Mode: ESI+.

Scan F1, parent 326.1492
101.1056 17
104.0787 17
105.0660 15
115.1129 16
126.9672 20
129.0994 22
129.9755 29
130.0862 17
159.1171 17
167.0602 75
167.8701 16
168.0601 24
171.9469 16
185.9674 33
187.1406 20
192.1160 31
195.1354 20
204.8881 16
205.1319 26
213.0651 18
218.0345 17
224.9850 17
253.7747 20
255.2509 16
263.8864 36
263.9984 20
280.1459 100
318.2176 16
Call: The ion is C18H20N3O3+. A better scan would help confirm this. Elutes at 9.0 min.

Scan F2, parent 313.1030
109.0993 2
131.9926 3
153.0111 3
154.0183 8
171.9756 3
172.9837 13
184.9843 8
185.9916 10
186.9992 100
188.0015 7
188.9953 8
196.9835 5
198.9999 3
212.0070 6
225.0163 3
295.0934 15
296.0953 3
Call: Mass differences fit H2O to 295.0934. Assigned ions: 295.0934 C14H19N2OS2+, 186.9992 C6H7N2OS2+. Ion C14H21N2O2S2+, likely [M+H]+ of C14H20N2O2S2; structure open. Elutes at 9.1 min.
Ranked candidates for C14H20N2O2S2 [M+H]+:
  CCCCCCCC(=O)Nc1c2sscc-2n(C)c1=O (in silico) (0.15)
  something else (0.85)

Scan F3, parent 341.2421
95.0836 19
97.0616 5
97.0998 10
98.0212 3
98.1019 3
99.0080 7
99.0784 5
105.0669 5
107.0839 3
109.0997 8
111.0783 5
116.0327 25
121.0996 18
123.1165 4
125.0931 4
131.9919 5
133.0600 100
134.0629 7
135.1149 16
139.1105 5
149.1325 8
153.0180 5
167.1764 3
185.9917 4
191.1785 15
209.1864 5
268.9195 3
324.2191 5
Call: Fragments: 133.0600 C4H9N2O3+, 116.0327 C4H6NO3+, 95.0836 C7H11+. A weak lead: FA 14:1 amide of asparagine, C18H32N2O4, [M+H]+. Elutes at 9.1 min.

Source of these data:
Species: Xenorhabdus
Instrument: impact
Preparation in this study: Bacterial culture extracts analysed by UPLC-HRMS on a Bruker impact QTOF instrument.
Dataset: Xenorhabdus Photorhabdus GoetheUni
